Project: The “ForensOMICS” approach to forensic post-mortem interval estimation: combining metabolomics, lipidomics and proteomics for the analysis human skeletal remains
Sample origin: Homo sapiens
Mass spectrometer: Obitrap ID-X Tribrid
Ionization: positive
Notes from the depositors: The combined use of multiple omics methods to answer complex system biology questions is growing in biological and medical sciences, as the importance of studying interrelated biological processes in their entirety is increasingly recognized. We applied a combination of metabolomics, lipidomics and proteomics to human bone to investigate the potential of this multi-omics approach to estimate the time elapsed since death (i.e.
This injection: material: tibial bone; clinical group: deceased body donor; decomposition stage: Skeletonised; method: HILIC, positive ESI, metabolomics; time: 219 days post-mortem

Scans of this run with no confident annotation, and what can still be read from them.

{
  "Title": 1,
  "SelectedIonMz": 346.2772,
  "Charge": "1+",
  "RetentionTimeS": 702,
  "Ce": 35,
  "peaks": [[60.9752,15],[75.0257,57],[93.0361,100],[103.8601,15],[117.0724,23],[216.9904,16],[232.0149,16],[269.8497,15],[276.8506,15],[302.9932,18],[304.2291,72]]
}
Ion formula probably C19H40NO2S+. A better scan would help confirm this. Estimated probability 0.78.
Peak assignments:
m/z 75.0257 C3H7S+
m/z 93.0361 C3H9OS+
m/z 117.0724 C6H13S+
m/z 304.2291 C16H34NO2S+

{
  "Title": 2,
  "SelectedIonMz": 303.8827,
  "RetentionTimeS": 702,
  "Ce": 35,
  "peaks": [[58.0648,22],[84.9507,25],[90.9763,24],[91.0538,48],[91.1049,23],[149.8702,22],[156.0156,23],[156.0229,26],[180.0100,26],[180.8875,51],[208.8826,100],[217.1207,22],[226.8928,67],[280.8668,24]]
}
Reads as inorganic or metal-containing ion. Estimated probability 0.80.

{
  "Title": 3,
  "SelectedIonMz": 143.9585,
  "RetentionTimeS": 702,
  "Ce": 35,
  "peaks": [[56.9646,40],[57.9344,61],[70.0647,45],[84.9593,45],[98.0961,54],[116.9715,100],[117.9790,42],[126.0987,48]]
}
Reads as inorganic or metal-containing ion. Estimated probability 0.80. The spectrum may be mixed.

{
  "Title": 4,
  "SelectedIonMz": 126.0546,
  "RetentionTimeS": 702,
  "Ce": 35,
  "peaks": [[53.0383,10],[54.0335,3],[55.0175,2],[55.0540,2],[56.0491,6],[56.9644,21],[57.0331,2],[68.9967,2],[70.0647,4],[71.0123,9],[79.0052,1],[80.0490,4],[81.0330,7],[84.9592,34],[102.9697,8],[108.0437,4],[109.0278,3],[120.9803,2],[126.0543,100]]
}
Likely formula C6H7NO2 ([M+H]+, ion C6H8NO2+).

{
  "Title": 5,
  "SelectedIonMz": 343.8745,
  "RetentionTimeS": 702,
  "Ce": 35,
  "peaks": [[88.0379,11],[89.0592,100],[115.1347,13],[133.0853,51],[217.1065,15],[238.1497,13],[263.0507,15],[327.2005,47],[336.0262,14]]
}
Unassigned. The spectrum may be mixed.

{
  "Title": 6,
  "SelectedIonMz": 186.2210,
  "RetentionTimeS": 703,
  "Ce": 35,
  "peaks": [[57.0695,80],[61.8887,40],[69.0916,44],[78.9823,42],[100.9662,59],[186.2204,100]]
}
Composition C12H28N+; not identified further. Some main peaks are unassigned, so the spectrum may be mixed.

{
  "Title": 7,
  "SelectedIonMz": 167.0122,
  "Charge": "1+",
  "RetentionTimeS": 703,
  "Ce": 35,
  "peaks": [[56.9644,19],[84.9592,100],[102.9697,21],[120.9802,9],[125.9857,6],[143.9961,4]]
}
Reads as inorganic or metal-containing ion. Estimated probability 0.80.

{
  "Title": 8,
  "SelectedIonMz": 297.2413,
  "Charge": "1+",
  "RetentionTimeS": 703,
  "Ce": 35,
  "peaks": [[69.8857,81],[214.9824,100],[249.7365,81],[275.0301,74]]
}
Ion formula probably C18H33O3+. Some main peaks are unassigned, so the spectrum may be mixed.
